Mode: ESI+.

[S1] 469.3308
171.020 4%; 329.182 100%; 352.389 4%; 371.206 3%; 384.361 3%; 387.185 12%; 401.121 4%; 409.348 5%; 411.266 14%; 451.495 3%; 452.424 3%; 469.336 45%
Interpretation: Ion formula probably C28H46NaO4+. A better scan would help confirm this. Some main peaks are unassigned, so the spectrum may be mixed. Observed at 2027 s.

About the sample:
Organism or sample type: Homo sapiens
Acquired on: LTQ Orbitrap Velos
Time: 48 h
Treatment: viral protein NSP2 plasmid
Material: cells
Strain: HEK293T
Study: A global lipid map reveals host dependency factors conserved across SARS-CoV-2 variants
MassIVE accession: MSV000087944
